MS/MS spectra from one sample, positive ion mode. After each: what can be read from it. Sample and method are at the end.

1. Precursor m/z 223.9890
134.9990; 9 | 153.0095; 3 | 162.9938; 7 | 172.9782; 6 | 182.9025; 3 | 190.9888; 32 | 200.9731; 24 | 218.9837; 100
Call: Likely metal adduct ion. tR 0.5 min.

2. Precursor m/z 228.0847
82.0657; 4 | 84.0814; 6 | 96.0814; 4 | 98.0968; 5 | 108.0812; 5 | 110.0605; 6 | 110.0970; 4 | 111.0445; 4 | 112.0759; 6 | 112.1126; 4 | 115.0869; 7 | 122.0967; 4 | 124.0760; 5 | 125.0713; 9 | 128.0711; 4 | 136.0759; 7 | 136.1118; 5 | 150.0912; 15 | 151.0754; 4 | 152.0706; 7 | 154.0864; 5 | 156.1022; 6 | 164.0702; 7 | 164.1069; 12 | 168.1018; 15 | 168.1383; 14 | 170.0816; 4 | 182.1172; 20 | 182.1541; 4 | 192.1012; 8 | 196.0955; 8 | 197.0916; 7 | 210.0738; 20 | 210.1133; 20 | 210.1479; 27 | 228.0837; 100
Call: Ion formula C8H15NNaO5+; adduct and structure open. A better scan would help confirm this. tR 0.6 min.

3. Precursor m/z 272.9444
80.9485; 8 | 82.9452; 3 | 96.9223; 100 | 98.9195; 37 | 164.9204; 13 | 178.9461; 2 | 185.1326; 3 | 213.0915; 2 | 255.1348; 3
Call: Likely inorganic or metal-containing ion. tR 0.6 min.

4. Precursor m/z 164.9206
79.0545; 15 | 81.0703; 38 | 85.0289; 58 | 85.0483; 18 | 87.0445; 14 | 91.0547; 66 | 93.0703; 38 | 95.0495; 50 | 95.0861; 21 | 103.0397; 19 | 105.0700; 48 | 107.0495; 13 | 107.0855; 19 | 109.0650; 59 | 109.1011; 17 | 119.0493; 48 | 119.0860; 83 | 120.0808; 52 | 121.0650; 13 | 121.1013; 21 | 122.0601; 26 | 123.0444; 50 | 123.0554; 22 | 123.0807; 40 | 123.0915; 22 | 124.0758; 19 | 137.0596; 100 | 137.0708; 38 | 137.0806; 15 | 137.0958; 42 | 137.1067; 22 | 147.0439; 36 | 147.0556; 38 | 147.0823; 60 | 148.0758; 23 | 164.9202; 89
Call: No annotation. tR 0.6 min.

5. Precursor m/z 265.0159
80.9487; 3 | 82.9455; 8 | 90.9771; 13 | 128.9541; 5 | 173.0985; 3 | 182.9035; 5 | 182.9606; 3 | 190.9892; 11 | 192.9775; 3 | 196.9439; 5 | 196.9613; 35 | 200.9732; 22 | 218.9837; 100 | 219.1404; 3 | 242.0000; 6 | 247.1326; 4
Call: Likely metal adduct ion. tR 0.6 min.

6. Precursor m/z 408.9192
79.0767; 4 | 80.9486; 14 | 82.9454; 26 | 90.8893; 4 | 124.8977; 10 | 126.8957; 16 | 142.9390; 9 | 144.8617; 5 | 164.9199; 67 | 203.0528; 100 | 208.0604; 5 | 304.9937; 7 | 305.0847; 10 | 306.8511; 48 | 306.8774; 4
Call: Likely inorganic or metal-containing ion. tR 0.6 min.

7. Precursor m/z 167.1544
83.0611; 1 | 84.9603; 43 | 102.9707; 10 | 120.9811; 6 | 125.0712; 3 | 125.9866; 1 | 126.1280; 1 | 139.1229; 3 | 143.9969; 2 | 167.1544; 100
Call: Likely inorganic or metal-containing ion. A better scan would help confirm this. tR 0.5 min.

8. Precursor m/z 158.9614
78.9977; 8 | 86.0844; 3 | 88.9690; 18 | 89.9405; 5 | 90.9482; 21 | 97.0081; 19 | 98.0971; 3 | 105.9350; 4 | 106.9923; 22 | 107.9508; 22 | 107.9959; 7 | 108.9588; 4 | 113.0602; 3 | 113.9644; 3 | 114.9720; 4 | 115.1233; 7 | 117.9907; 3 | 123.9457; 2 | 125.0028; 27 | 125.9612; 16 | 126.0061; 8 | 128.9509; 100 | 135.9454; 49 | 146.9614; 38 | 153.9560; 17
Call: Likely inorganic or metal-containing ion. tR 0.5 min.

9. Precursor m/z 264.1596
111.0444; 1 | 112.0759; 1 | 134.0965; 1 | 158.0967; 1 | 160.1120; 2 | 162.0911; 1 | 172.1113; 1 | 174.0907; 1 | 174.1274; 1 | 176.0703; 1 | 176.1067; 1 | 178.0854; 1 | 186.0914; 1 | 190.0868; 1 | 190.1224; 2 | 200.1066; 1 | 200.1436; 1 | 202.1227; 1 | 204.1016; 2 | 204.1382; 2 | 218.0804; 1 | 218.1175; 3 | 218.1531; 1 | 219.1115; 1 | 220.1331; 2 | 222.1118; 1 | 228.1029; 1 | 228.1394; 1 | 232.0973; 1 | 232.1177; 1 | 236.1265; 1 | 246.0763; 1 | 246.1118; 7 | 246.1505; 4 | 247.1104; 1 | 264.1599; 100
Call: Assigned ions: 246.1505 C15H20NO2+, 218.1175 C13H16NO2+, 190.1224 C12H16NO+. Ion formula C15H22NO3+; adduct and structure open. tR 0.6 min.

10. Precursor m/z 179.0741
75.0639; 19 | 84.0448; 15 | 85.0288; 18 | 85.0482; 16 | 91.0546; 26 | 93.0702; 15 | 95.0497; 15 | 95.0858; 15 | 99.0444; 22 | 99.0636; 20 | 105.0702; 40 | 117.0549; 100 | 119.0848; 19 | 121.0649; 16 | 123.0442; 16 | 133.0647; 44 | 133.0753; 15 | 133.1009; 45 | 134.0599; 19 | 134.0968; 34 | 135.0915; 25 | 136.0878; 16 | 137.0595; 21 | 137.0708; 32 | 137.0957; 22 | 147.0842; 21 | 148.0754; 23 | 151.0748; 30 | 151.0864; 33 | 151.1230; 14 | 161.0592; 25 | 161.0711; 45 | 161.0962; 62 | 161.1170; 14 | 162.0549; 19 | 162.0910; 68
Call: Low-mass fragments fit 117.0549 C5H9O3+. tR 0.6 min.

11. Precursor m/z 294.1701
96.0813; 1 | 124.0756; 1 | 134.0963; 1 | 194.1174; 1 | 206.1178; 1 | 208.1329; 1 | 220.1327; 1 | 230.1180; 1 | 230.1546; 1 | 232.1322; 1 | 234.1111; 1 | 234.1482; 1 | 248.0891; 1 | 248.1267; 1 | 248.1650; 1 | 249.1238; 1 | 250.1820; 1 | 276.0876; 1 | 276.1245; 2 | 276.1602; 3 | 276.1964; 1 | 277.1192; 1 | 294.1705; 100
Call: Ion formula C16H24NO4+; adduct and structure open. A better scan would help confirm this. tR 0.6 min.

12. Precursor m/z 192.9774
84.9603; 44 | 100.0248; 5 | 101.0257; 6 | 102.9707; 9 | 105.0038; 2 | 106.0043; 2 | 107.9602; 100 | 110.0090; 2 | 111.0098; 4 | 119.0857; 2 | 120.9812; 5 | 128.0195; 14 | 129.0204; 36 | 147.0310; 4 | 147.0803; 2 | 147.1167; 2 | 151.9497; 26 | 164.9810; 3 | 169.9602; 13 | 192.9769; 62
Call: Reads as calcium adduct ion (CaC3H4N3O3Na+). tR 0.5 min.

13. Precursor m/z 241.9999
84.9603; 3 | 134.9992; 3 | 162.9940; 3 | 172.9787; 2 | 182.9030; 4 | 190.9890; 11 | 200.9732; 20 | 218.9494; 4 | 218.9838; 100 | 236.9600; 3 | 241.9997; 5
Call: Likely inorganic or metal-containing ion. tR 0.6 min.

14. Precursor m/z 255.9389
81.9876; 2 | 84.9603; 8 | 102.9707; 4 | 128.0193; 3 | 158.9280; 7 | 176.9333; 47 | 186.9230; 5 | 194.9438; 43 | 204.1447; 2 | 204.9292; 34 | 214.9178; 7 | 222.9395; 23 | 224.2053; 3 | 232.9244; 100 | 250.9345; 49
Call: Likely inorganic or metal-containing ion. tR 0.6 min.

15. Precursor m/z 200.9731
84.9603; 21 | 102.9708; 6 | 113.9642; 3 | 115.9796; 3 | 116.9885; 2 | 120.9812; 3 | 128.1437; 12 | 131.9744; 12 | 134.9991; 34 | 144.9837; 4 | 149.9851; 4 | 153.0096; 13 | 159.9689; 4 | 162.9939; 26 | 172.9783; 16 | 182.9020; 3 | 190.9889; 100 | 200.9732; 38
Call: Reads as calcium adduct ion (CaC8H3NO3+). tR 0.5 min.

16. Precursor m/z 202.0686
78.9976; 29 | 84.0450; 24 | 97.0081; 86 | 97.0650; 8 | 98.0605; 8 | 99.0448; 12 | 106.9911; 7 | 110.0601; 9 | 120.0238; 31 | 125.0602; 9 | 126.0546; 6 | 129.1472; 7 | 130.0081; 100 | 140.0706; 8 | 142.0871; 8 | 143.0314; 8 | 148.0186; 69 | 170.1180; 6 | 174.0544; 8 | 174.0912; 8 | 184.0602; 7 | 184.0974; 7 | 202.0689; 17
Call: Ion formula C6H13NNaO5+; adduct and structure open. A better scan would help confirm this. Some main peaks are unassigned, so the spectrum may be mixed. tR 0.6 min.

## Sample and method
Source given for the study: environmental samples
Mass spectrometer: Q Exactive
Preparation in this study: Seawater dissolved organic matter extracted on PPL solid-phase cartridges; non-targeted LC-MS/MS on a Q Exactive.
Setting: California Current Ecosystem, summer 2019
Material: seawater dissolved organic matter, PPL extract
Extract: PPL solid-phase extraction
Title: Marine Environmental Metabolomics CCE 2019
